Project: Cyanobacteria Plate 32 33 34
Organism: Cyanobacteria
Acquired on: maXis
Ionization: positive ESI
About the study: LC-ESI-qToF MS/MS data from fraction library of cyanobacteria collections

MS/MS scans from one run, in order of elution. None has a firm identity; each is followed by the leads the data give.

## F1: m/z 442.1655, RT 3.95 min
(152.0511,30)
(168.0493,25)
(169.0531,14) C5H13O4S+
(179.0716,11)
(208.0779,14)
(220.0786,15) C12H14NOS+
(238.0922,20)
(377.2308,13)
(390.2021,17)
(442.1662,100) C22H29NNaO5S+ precursor
Ion formula probably C22H29NNaO5S+. This ion alone may not settle the call.

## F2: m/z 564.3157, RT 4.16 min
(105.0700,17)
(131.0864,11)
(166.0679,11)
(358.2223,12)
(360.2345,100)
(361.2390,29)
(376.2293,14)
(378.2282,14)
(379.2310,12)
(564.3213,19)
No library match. No confident formula. Small ions: 131.0864 C10H11+, 105.0700 C8H9+.

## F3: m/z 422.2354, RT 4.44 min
(152.0530,66)
(161.0958,42) C11H13O+
(184.0431,57) C8H10NO2S+
(208.0782,45) C11H14NOS+
(236.0726,55) C12H14NO2S+
(340.1712,49) C21H26NOS+
(358.1810,34) C21H28NO2S+
(372.1964,38) C22H30NO2S+
(390.2089,100) C22H32NO3S+
(422.2344,55) C23H36NO4S+ precursor
Ion formula probably C23H36NO4S+.

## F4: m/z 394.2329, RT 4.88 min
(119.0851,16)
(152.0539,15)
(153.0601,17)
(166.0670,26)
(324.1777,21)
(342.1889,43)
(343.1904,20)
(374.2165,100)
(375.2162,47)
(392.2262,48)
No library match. No confident formula. Small ions: 119.0851 C9H11+.

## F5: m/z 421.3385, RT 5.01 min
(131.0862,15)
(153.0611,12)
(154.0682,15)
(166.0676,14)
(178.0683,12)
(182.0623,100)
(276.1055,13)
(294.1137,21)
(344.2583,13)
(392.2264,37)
Ion formula probably C23H46N2NaO3+. This ion alone may not settle the call. Much of the strong signal is not assigned to this ion.

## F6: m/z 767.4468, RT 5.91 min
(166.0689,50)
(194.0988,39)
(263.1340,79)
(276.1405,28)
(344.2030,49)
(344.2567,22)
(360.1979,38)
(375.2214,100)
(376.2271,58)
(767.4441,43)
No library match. No confident formula.

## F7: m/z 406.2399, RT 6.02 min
(153.0587,15) C5H13O3S+
(166.0685,17)
(169.0551,19) C8H11NOS+•
(178.0686,35) C10H12NS+
(192.0822,13)
(280.1357,14) C15H22NO2S+
(310.1093,13)
(342.1876,29) C21H28NOS+
(374.2146,100) C22H32NO2S+
(375.2156,31)
Ion formula probably C23H36NO3S+.

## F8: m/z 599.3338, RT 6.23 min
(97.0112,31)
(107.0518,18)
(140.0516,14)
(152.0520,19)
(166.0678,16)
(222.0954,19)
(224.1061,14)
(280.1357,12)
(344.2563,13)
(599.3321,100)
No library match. No confident formula.
